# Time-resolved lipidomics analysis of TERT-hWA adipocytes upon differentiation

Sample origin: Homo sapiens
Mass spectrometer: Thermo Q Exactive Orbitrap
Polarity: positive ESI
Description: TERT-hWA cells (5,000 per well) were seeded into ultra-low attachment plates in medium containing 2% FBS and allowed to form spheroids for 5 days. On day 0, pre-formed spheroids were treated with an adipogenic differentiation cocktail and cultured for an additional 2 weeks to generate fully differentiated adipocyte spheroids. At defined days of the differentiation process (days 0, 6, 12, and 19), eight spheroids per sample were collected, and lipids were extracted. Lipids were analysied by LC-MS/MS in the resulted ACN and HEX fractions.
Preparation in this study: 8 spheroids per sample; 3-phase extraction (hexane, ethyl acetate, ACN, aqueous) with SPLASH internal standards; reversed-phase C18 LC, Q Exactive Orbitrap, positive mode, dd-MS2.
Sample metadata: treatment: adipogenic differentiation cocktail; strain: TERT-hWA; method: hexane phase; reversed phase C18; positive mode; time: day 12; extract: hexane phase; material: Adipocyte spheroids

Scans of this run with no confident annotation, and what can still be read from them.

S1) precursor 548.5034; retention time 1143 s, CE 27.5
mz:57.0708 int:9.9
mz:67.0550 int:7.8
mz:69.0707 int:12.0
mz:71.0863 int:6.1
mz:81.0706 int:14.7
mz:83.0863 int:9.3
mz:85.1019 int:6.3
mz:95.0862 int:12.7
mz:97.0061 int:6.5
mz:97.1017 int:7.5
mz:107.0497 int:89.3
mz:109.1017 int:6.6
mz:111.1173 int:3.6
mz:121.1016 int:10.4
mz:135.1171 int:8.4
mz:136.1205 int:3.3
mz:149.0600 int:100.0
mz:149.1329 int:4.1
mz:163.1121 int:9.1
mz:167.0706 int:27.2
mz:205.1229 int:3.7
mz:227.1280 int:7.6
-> [M+NH4]+ of C35H62O3; probably Irganox 1076, CCCCCCCCCCCCCCCCCCOC(=O)CCc1cc(C(C)(C)C)c(O)c(C(C)(C)C)c1 or a near isomer. Class: Fatty Acyls. (p = 0.79).
Chance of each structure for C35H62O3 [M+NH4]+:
- Irganox 1076, CCCCCCCCCCCCCCCCCCOC(=O)CCc1cc(C(C)(C)C)c(O)c(C(C)(C)C)c1 0.79
- none of these 0.21
Peak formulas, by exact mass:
- 57.0708 C4H9+
- 67.0550 C5H7+
- 69.0707 C5H9+
- 71.0863 C5H11+
- 81.0706 C6H9+
- 83.0863 C6H11+
- 85.1019 C6H13+
- 95.0862 C7H11+
- 97.1017 C7H13+
- 107.0497 C7H7O+
- 109.1017 C8H13+
- 121.1016 C9H13+
- 135.1171 C10H15+
- 149.0600 C9H9O2+
- 149.1329 C11H17+
- 163.1121 C11H15O+
- 167.0706 C9H11O3+

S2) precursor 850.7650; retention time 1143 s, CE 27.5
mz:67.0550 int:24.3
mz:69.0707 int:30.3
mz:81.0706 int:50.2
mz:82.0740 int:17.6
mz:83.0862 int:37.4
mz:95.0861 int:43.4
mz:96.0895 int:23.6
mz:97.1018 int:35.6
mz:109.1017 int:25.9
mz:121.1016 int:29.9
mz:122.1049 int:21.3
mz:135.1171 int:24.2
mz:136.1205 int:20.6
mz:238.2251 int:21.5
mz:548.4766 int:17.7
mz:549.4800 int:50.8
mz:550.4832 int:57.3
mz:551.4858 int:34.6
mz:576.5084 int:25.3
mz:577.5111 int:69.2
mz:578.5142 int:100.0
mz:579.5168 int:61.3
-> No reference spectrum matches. Formula: undetermined. Fragments with one fitting formula: 135.1171 C10H15+, 121.1016 C9H13+, 109.1017 C8H13+, 97.1018 C7H13+, 95.0861 C7H11+, 83.0862 C6H11+, 81.0706 C6H9+, 69.0707 C5H9+, 67.0550 C5H7+.

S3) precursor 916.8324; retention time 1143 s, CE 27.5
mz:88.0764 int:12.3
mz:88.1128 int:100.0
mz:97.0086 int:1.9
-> Ion formula probably C58H110NO6+. (p = 0.64)

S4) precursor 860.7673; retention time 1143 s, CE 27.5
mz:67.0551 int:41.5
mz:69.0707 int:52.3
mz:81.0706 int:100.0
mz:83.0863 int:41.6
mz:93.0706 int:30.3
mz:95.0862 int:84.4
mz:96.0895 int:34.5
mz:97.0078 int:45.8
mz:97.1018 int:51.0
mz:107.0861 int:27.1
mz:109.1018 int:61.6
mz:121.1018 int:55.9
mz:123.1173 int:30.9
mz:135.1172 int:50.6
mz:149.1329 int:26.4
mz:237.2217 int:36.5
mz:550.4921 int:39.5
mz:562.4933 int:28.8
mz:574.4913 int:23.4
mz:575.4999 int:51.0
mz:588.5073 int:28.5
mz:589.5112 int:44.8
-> Ion formula probably C54H102NO6+. Class: Glycerolipids. A better scan would help confirm this. (p = 0.75).
Peak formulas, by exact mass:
- 67.0551 C5H7+
- 69.0707 C5H9+
- 81.0706 C6H9+
- 83.0863 C6H11+
- 93.0706 C7H9+
- 95.0862 C7H11+
- 97.1018 C7H13+
- 107.0861 C8H11+
- 109.1018 C8H13+
- 121.1018 C9H13+
- 123.1173 C9H15+
- 135.1172 C10H15+
- 149.1329 C11H17+
- 237.2217 C16H29O+
- 589.5112 C37H67NO4+•

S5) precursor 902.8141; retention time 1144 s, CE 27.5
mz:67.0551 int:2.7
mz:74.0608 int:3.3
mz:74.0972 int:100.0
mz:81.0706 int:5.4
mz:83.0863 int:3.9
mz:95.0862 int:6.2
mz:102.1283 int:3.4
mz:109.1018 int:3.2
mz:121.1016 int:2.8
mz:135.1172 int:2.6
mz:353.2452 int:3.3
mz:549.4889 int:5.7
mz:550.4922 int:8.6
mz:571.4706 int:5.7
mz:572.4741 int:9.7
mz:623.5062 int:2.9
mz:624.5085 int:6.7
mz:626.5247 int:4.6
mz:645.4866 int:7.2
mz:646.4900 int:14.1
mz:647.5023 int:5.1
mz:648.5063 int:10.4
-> Ion formula probably C57H108NO6+. (p = 0.78) The spectrum may be mixed.
Peak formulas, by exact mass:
- 81.0706 C6H9+
- 95.0862 C7H11+
- 549.4889 C35H65O4+

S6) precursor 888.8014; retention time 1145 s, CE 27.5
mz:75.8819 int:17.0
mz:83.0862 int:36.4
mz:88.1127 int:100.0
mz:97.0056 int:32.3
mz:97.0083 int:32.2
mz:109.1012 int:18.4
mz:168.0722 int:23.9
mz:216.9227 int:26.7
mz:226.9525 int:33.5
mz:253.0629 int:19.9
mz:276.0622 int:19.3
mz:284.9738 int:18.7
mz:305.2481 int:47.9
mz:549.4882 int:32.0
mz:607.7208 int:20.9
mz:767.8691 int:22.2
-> Ion formula probably C56H106NO6+.

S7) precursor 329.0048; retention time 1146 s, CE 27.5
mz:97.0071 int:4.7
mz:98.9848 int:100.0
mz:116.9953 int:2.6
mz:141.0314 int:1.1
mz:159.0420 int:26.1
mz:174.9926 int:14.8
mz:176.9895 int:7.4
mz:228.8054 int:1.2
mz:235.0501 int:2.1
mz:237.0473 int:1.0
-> Ion formula probably C9H19Cl3O4P+. The selected precursor is its M+2 isotope peak.

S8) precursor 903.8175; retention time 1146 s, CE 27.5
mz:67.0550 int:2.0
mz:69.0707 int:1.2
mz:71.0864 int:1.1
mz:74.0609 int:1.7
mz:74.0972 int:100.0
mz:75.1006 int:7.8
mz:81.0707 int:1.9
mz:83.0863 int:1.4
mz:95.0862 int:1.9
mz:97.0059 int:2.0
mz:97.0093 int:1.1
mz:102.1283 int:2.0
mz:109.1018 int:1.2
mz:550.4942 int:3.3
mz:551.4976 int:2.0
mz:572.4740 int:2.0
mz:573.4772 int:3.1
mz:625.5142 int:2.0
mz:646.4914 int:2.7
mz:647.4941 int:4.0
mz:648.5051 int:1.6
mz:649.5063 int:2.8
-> Ion formula probably C57H108NO6+. The selected precursor is its M+1 isotope peak. (p = 0.75)
